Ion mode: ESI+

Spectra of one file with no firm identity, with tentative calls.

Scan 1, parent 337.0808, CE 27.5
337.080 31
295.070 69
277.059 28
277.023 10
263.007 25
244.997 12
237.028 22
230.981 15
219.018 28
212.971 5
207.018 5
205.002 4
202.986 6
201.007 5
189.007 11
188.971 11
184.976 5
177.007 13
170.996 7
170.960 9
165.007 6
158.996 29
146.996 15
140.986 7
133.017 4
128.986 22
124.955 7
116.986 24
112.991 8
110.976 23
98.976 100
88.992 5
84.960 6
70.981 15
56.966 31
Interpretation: Likely calcium adduct ion: CaC11H21O9+.

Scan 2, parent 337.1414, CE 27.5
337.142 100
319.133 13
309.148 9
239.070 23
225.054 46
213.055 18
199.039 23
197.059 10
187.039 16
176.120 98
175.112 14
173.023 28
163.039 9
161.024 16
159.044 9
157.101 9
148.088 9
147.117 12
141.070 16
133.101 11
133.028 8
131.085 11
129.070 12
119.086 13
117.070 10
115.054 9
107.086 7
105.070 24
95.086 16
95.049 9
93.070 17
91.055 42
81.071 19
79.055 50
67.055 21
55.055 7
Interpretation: Mass differences fit H2O to 319.133. Small ions: 157.101 C12H13+, 141.070 C11H9+, 133.101 C10H13+, 131.085 C10H11+, 129.070 C10H9+, 119.086 C9H11+, 117.070 C9H9+, 115.054 C9H7+, 107.086 C8H11+, 105.070 C8H9+, 95.086 C7H11+, 95.049 C6H7O+, 93.070 C7H9+, 91.055 C7H7+, 81.071 C6H9+. Often a marker: 91.055 (benzyl or tropylium); isomers are possible.

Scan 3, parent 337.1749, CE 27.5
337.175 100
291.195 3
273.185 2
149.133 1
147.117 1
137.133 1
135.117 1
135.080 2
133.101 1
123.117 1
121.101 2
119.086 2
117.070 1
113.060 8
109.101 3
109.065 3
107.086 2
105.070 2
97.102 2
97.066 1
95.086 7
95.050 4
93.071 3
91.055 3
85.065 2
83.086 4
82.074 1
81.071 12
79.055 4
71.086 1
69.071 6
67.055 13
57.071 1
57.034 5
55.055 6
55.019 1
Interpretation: Small ions: 149.133 C11H17+, 147.117 C11H15+, 135.117 C10H15+, 133.101 C10H13+, 123.117 C9H15+, 121.101 C9H13+, 119.086 C9H11+, 117.070 C9H9+, 113.060 C6H9O2+, 109.101 C8H13+, 109.065 C7H9O+, 107.086 C8H11+, 105.070 C8H9+, 97.102 C7H13+, 95.086 C7H11+, 95.050 C6H7O+, 93.071 C7H9+, 91.055 C7H7+, 85.065 C5H9O+. Often a marker: 91.055 (benzyl or tropylium); isomers are possible.

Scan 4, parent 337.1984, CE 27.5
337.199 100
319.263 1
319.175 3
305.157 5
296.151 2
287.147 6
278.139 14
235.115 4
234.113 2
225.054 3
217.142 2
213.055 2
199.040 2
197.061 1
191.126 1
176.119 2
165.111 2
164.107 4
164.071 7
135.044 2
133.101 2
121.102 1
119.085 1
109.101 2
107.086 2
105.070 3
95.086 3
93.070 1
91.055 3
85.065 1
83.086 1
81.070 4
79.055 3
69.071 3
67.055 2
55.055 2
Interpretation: Small ions: 164.107 C10H14NO+, 133.101 C10H13+, 121.102 C9H13+, 119.085 C9H11+, 109.101 C8H13+, 107.086 C8H11+, 105.070 C8H9+, 95.086 C7H11+, 93.070 C7H9+, 91.055 C7H7+, 85.065 C5H9O+, 83.086 C6H11+, 81.070 C6H9+. Often a marker: 91.055 (benzyl or tropylium); isomers are possible.

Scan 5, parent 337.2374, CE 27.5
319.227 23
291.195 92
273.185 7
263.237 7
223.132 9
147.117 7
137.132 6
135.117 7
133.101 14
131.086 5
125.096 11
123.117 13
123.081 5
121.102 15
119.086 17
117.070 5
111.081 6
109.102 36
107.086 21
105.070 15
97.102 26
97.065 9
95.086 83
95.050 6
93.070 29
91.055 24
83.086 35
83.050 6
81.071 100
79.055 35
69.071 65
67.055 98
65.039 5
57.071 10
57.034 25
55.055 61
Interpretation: C20H33O4+; most likely C20H32O4 as [M+H]+. No structure assigned.
Peaks: 55.055 C4H7+; 57.034 C3H5O+; 57.071 C4H9+; 65.039 C5H5+; 67.055 C5H7+; 69.071 C5H9+; 79.055 C6H7+; 81.071 C6H9+; 83.050 C5H7O+; 83.086 C6H11+; 91.055 C7H7+; 93.070 C7H9+; 95.050 C6H7O+; 95.086 C7H11+; 97.065 C6H9O+; 97.102 C7H13+; 105.070 C8H9+; 107.086 C8H11+; 109.102 C8H13+; 111.081 C7H11O+; 117.070 C9H9+; 119.086 C9H11+; 121.102 C9H13+; 123.081 C8H11O+; 123.117 C9H15+; 125.096 C8H13O+; 131.086 C10H11+; 133.101 C10H13+; 135.117 C10H15+; 137.132 C10H17+; 147.117 C11H15+; 263.237 C18H31O+ (loss of C2H2O3); 273.185 C18H25O2+ (loss of C2H8O2); 291.195 C18H27O3+ (loss of C2H6O); 319.227 C20H31O3+ (loss of H2O)

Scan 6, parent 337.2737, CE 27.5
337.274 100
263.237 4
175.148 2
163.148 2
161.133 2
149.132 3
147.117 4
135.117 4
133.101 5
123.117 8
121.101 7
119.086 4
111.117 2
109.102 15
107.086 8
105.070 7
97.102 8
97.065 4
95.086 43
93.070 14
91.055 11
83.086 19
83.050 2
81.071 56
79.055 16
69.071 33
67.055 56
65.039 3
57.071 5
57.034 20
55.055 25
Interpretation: Probably MG 18:2, C21H38O4, as [M+H-H2O]+.
Peaks: 55.055 C4H7+; 57.034 C3H5O+; 57.071 C4H9+; 65.039 C5H5+; 67.055 C5H7+; 69.071 C5H9+; 79.055 C6H7+; 81.071 C6H9+; 83.050 C5H7O+; 83.086 C6H11+; 91.055 C7H7+; 93.070 C7H9+; 95.086 C7H11+; 97.065 C6H9O+; 97.102 C7H13+; 105.070 C8H9+; 107.086 C8H11+; 109.102 C8H13+; 111.117 C8H15+; 119.086 C9H11+; 121.101 C9H13+; 123.117 C9H15+; 133.101 C10H13+; 135.117 C10H15+; 147.117 C11H15+; 149.132 C11H17+; 161.133 C12H17+; 163.148 C12H19+; 175.148 C13H19+; 263.237 C18H31O+ (loss of C3H6O2); 337.274 C21H37O3+ precursor

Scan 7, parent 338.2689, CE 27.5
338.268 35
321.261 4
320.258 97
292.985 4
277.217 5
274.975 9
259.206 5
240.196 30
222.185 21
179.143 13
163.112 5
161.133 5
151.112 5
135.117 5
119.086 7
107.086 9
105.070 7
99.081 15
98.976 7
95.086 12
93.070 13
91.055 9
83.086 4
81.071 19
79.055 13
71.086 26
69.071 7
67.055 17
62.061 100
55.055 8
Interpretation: Probably NAE 18:3;O, C20H35NO3, as [M+H]+.
Peaks: 55.055 C4H7+; 62.061 C2H8NO+; 67.055 C5H7+; 69.071 C5H9+; 71.086 C5H11+; 79.055 C6H7+; 81.071 C6H9+; 83.086 C6H11+; 91.055 C7H7+; 93.070 C7H9+; 95.086 C7H11+; 99.081 C6H11O+; 105.070 C8H9+; 107.086 C8H11+; 119.086 C9H11+; 135.117 C10H15+; 151.112 C10H15O+; 161.133 C12H17+; 163.112 C11H15O+; 179.143 C12H19O+; 222.185 C14H24NO+; 240.196 C14H26NO2+ (loss of C6H10O); 259.206 C18H27O+ (loss of C2H9NO2); 277.217 C18H29O2+ (loss of C2H7NO); 320.258 C20H34NO2+ (loss of H2O); 338.268 C20H36NO3+ precursor

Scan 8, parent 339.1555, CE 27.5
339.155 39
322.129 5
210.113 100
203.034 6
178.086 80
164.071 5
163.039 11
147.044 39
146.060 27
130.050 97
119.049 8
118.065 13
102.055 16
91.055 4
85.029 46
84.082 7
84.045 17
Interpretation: C16H23N2O6+; most likely C16H22N2O6 as [M+H]+. No structure assigned. Likely class: Carboxylic acids and derivatives.
Peaks: 84.045 C4H6NO+; 84.082 C5H10N+; 85.029 C4H5O2+; 91.055 C7H7+; 102.055 C4H8NO2+; 118.065 C8H8N+; 119.049 C8H7O+; 130.050 C5H8NO3+; 146.060 C9H8NO+; 147.044 C9H7O2+; 163.039 C9H7O3+; 164.071 C9H10NO2+; 178.086 C10H12NO2+; 210.113 C11H16NO3+; 322.129 C16H20NO6+ (loss of NH3); 339.155 C16H23N2O6+ precursor
Ranked candidates for C16H22N2O6 [M+H]+: Pyriferine b, C=C1CCC(OC)C(=O)C1=C(O)C1(C)NC(=O)CCC(N)C(=O)O1 0.14; CCCCOc1cc(C(=O)O)ccc1NC(=O)CCC(N)C(=O)O (in silico) 0.05; something else 0.81
